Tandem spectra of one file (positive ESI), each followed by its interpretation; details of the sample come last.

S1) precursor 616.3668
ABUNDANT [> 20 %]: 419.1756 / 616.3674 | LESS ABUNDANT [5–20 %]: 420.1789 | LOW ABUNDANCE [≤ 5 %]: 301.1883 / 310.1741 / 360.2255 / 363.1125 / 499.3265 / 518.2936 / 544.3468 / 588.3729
Tentative composition C30H51N5NaO7+. This scan alone may not settle the call. Retention 5.6 min.

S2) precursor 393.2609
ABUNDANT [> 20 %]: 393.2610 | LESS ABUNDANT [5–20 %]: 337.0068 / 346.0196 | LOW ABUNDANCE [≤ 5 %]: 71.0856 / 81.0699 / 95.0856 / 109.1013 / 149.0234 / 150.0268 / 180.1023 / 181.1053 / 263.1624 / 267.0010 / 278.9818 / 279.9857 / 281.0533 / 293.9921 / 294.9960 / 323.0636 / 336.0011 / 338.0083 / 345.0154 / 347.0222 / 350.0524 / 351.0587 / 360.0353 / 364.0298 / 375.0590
Tentative composition C21H38NaO5+. This ion alone may not settle the call. Retention 5.6 min.

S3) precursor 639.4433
ABUNDANT [> 20 %]: 100.1122 [C6H14N+] / 114.0551 [C5H8NO2+] / 194.1178 [C11H16NO2+] / 257.1497 [C12H21N2O4+] / 326.2076 [C16H28N3O4+] / 439.2915 [C22H39N4O5+] / 467.2865 [C23H39N4O6+] / 594.3864 [C30H52N5O7+ loss of C2H7N] / 595.3892 | LESS ABUNDANT [5–20 %]: 58.0655 [C3H8N+] / 70.0653 [C4H8N+] / 86.0601 [C4H8NO+] / 143.0816 [C6H11N2O2+] / 161.0922 [C6H13N2O3+] / 213.1599 [C11H21N2O2+] / 241.1546 [C12H21N2O3+] / 269.1500 [C13H21N2O4+] / 354.2020 [C17H28N3O5+] / 440.2947 / 468.2891 | LOW ABUNDANCE [≤ 5 %]: 166.1227 / 184.1334 / 195.1211 / 212.1284 / 279.2072 / 392.0669 / 448.1292 / 566.3903
[M+NH4]+ of C32H55N5O7; a weak lead is Homodestcardin, CCC(C)C1NC(=O)C2C(C)CCN2C(=O)C(CC(C)C)OC(=O)CCNC(=O)C(C)N(C)C(=O)C(C(C)CC)N(C)C1=O or something close to it. Retention 5.7 min.

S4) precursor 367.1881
ABUNDANT [> 20 %]: 227.1408 [C14H20NaO+] / 367.1880 [C21H28NaO4+ (precursor)] | LESS ABUNDANT [5–20 %]: 163.0367 [C7H8NaO3+] | LOW ABUNDANCE [≤ 5 %]: 164.0401 / 168.1018 / 169.1053 / 198.1127 / 199.1162 / 200.1180 / 228.1441 / 268.1677 / 325.1407 [C18H22NaO4+ loss of C3H6] / 326.1455
Ion C21H28NaO4+, likely [M+Na]+ of C21H28O4; structure open. Retention 5.7 min.
Possible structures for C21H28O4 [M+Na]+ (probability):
CC1CC(=O)C2=C(O1)OC1(C)CCC3C(C)(C)C=CC(=O)C3(C)C1C2, p=0.16
CC1CC2=C(CC3C(C)(CCC4C(C)(C)C=CC(=O)C43C)O2)C(=O)O1, p=0.09
CC(C=O)=CCCC(C)C1=CCC2(C)OC3=C(CC12)C(=O)CCC3O, p=0.05
none of these, p=0.70

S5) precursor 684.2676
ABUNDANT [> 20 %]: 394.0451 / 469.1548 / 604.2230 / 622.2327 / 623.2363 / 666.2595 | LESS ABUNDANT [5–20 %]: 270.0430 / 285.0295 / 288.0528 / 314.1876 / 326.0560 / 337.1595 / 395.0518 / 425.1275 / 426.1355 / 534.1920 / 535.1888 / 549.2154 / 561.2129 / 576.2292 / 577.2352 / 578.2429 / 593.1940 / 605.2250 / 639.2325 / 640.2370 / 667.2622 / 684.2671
Tentative formulas, best first: C39H39N3NaO7+, score 0.23. Retention 5.5 min.

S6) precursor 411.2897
ABUNDANT [> 20 %]: 85.0648 [C5H9O+] / 113.0597 [C6H9O2+] / 159.1169 [C12H15+] / 163.0366 / 269.1900 [C19H25O+] / 271.1669 / 371.2190 / 411.2881 [C27H39O3+ (precursor)] | LESS ABUNDANT [5–20 %]: 67.0544 [C5H7+] / 71.0492 [C4H7O+] / 81.0699 [C6H9+] / 95.0856 [C7H11+] / 105.0699 [C8H9+] / 107.0855 [C8H11+] / 109.1013 [C8H13+] / 119.0856 [C9H11+] / 121.1012 [C9H13+] / 145.1012 [C11H13+] / 147.1169 [C11H15+] / 157.1011 [C12H13+] / 182.0790 / 231.1723 / 251.1796 [C19H23+] / 270.1935 / 297.2208 [C21H29O+] / 299.2364 [C21H31O+] / 351.1931 / 393.2788 [C27H37O2+ loss of H2O]
Tentative composition C27H39O3+. Retention 5.5 min.

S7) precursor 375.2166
ABUNDANT [> 20 %]: 74.0230 / 95.0492 [C6H7O+] / 95.0856 [C7H11+] / 123.0441 [C7H7O2+] / 203.1432 [C14H19O+] / 250.2530 / 268.2636 / 296.2582 / 297.1847 [C20H25O2+ loss of C2H6O3] / 314.2690 / 315.2722 / 325.1797 [C21H25O3+ loss of CH6O2] / 329.2110 [C21H29O3+ loss of CH2O2] / 339.1952 [C22H27O3+ loss of 2 H2O] / 357.2062 [C22H29O4+ loss of H2O] / 375.2169 [C22H31O5+ (precursor)] | LESS ABUNDANT [5–20 %]: 81.0700 [C6H9+] / 121.1013 [C9H13+] / 145.1012 [C11H13+] / 147.1169 [C11H15+] / 155.0703 [C8H11O3+] / 173.1326 [C13H17+] / 175.1482 [C13H19+] / 235.1327 [C14H19O3+] / 251.2569 / 269.2671 / 279.1742 [C20H23O+ loss of C2H8O4] / 307.1693 [C21H23O2+ loss of CH8O3]
Ion C22H31O5+, likely [M+H]+ of C22H30O5; structure open. Class: Prenol lipids. Retention 5.6 min.

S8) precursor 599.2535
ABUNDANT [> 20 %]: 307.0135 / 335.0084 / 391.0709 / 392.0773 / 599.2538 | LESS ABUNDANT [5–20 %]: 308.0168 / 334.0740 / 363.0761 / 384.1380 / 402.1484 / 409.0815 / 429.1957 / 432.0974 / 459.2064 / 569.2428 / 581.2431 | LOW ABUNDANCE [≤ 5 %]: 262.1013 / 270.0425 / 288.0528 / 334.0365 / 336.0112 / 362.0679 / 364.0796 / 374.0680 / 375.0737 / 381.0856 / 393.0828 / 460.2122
Tentative formulas, best first: C30H39N4O7S+, score 0.30. Mass differences fit H2O to 581.2431. Retention 5.5 min.

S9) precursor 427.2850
ABUNDANT [> 20 %]: 85.0648 [C5H9O+] / 113.0597 [C6H9O2+] / 157.1012 [C12H13+] / 229.1587 [C16H21O+] / 249.1638 [C19H21+] / 267.1743 [C19H23O+] / 279.2106 [C21H27+] / 287.1617 / 391.2628 [C27H35O2+ loss of 2 H2O] / 409.2733 [C27H37O3+ loss of H2O] / 427.2838 [C27H39O4+ (precursor)] | LESS ABUNDANT [5–20 %]: 67.0544 [C5H7+] / 81.0699 [C6H9+] / 95.0491 [C6H7O+] / 95.0856 [C7H11+] / 109.1011 [C8H13+] / 121.0648 [C8H9O+] / 145.1011 [C11H13+] / 175.1117 [C12H15O+] / 179.1066 [C11H15O2+] / 201.1638 [C15H21+] / 211.1481 [C16H19+] / 268.1780 / 285.1850 [C19H25O2+] / 351.2314 [C24H31O2+ loss of C3H8O2] / 373.2522 [C27H33O+ loss of 3 H2O] / 410.1947 / 410.2762
The ion is C27H39O4+. This scan alone may not settle the call. Retention 5.5 min.

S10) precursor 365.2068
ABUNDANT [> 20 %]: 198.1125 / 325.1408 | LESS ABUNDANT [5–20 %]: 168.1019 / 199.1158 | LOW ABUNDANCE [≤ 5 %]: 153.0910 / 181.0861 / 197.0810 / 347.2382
Tentative formulas, best first: C19H29N2O5+, score 0.15. Retention 5.6 min.

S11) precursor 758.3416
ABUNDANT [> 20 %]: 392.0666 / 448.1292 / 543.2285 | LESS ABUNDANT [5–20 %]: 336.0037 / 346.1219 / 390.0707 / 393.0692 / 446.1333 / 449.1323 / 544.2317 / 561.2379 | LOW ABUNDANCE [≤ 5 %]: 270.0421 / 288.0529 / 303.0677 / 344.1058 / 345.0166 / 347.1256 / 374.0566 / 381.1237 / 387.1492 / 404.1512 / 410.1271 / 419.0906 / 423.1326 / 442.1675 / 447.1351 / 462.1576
Tentative formulas, best first: C43H49N3NaO8+, score 0.08. Retention 5.5 min.

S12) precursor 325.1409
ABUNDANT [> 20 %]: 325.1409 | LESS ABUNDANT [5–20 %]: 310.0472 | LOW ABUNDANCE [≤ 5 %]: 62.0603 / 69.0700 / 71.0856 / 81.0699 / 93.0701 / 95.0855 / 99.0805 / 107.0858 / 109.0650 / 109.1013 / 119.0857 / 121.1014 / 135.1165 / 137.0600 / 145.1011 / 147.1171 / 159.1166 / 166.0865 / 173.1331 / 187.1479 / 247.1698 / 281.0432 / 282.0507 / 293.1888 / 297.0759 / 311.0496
The ion is C18H22NaO4+. This ion alone may not settle the call. Retention 5.6 min.

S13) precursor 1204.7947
ABUNDANT [> 20 %]: 114.0549 [C5H8NO2+] / 194.1175 [C11H16NO2+] / 453.3067 / 481.3014 / 594.3854 | LESS ABUNDANT [5–20 %]: 157.0970 [C7H13N2O2+] / 199.1441 [C10H19N2O2+] / 340.2226 [C17H30N3O4+] / 439.2910 / 467.2858 / 595.3884 | LOW ABUNDANCE [≤ 5 %]: 86.0600 [C4H8NO+] / 175.1076 / 212.1280 / 271.1651 [C13H23N2O4+] / 368.2540 / 454.3096 / 482.3040
Ion C60H106N11O14+, likely [2M+NH4]+ of C30H51N5O7; structure open. This ion alone may not settle the call. Retention 5.5 min.

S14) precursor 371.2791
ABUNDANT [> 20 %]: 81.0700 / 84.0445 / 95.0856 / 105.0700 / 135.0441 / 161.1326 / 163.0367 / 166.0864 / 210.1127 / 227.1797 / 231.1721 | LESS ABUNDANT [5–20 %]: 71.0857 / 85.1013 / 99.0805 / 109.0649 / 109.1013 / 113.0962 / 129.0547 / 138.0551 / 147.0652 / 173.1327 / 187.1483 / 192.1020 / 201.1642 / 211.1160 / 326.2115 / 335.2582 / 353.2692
Tentative composition C21H39O5+. This scan alone may not settle the call. Retention 5.7 min.

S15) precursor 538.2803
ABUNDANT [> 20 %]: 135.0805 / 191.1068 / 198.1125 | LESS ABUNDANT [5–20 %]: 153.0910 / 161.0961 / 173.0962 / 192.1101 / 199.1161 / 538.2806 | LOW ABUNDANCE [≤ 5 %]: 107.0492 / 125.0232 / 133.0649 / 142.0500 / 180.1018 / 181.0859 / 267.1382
Tentative formulas, best first: C31H40NO7+, score 0.81. Assuming C31H40NO7+: fragments: 198.1125 C10H16NO3+, 191.1068 C12H15O2+, 181.0859 C10H13O3+, 173.0962 C12H13O+, 161.0961 C11H13O+, 153.0910 C9H13O2+, 135.0805 C9H11O+, 107.0492 C7H7O+. Retention 5.6 min.

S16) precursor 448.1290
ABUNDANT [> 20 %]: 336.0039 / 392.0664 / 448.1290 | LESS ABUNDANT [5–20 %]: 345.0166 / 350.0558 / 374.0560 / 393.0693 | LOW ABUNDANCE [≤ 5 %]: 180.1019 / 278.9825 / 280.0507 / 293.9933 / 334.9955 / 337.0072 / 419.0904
Reads as metal adduct ion. Retention 5.5 min.

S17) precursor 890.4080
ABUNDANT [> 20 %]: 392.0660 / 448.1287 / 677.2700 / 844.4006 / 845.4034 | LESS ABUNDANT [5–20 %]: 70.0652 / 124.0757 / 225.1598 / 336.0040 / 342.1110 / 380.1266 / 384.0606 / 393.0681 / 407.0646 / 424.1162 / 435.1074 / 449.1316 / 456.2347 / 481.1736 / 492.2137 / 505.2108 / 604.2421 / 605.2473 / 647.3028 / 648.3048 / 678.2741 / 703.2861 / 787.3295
By mass alone: 124.0757 C7H10NO+, 70.0652 C4H8N+. Retention 5.5 min.

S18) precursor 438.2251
ABUNDANT [> 20 %]: 438.2266 [C24H33NNaO5+ (precursor)] | LESS ABUNDANT [5–20 %]: 194.1177 [C11H16NO2+] / 210.1126 [C11H16NO3+] / 370.2376 [C23H32NO3+ loss of CHNaO2] / 394.1977 | LOW ABUNDANCE [≤ 5 %]: 58.0655 [C3H8N+] / 69.0701 [C5H9+] / 70.0653 [C4H8N+] / 81.0700 [C6H9+] / 95.0857 [C7H11+] / 105.0699 [C8H9+] / 107.0857 [C8H11+] / 109.1014 [C8H13+] / 121.1013 [C9H13+] / 123.1170 [C9H15+] / 143.0814 / 161.1326 [C12H17+] / 166.0863 [C9H12NO2+] / 166.1228 [C10H16NO+] / 187.1485 [C14H19+] / 227.1792 [C17H23+] / 241.1549 / 257.1504 / 326.2081 [C19H29NNaO2+] / 354.2029 / 395.2005 / 398.2336 [C24H32NO4+ loss of HNaO] / 421.2758
Ion C24H33NNaO5+, likely [M+Na]+ of C24H33NO5; structure open. This scan alone may not settle the call. Retention 5.7 min.

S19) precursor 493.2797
ABUNDANT [> 20 %]: 109.1013 [C8H13+] / 135.0805 [C9H11O+] / 198.1127 / 209.1173 [C12H17O3+] / 313.2164 [C21H29O2+] / 331.2267 [C21H31O3+] | LESS ABUNDANT [5–20 %]: 81.0699 [C6H9+] / 85.0285 [C4H5O2+] / 95.0492 [C6H7O+] / 95.0856 [C7H11+] / 107.0856 [C8H11+] / 121.1012 [C9H13+] / 123.0442 [C7H7O2+] / 135.1169 [C10H15+] / 141.0547 [C7H9O3+] / 173.0961 [C12H13O+] / 189.1639 [C14H21+] / 191.1796 [C14H23+] / 199.1157 / 221.1169 [C13H17O3+] / 231.1380 [C15H19O2+] / 249.1483 [C15H21O3+] / 295.2057 [C21H27O+] / 314.2194 / 332.2303 | LOW ABUNDANCE [≤ 5 %]: 123.1168 [C9H15+] / 149.1326 [C11H17+] / 187.1484 [C14H19+]
Ion C27H41O8+, likely [M+H]+ of C27H40O8; structure open. Retention 5.7 min.

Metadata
Source: Alternaria
Acquired on: Q Exactive
Extract: ethyl acetate
Method: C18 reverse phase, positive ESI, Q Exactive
Material: fungal culture extract
Time: 3 weeks
Project: Chemical and Genetic Fungal Diversity
